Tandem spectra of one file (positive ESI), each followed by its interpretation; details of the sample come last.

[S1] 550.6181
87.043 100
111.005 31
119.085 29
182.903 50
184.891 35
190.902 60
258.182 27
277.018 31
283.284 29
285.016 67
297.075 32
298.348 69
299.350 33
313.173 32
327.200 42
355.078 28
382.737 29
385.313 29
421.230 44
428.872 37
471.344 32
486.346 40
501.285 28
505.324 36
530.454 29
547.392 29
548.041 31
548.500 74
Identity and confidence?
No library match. No formula scored well. Small ions: 119.085 C9H11+, 87.043 C4H7O2+. Observed at 554 s.

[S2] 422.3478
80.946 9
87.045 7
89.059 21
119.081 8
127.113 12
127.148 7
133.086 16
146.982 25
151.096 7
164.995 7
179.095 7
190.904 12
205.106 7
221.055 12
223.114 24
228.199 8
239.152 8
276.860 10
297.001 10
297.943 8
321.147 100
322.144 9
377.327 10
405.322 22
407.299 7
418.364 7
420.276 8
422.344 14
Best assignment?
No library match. No formula scored well. Neutral losses: NH3 to 405.322, CH3NO to 377.327. Small ions: 127.148 C9H19+, 119.081 C4H11N2O2+, 89.059 C4H9O2+. Commonly read as 89.059 (polyethylene glycol unit), though other structures fit. Observed at 565 s.

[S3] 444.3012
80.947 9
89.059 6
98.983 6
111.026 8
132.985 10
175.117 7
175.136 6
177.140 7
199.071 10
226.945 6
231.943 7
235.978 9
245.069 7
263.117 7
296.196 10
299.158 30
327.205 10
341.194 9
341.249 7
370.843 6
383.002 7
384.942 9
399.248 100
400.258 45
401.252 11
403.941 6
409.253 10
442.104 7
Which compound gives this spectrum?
Best ion formula, uncertain: C29H38N3O+. Much of the strong signal is not assigned to this ion. Observed at 570 s.

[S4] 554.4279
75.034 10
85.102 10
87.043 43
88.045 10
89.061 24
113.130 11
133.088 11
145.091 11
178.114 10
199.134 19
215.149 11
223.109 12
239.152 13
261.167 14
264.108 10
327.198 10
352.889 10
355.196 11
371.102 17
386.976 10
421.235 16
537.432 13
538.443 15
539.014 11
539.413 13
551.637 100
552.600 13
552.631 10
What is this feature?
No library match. No formula scored well. Small ions: 87.043 C4H7O2+, 85.102 C6H13+. Observed at 629 s.

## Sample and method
Mass spectrometer: maXis
Study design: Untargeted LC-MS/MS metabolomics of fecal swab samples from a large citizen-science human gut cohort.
Run type: blank
Project: AmericanGut3K dataset
Keywords: Fecal
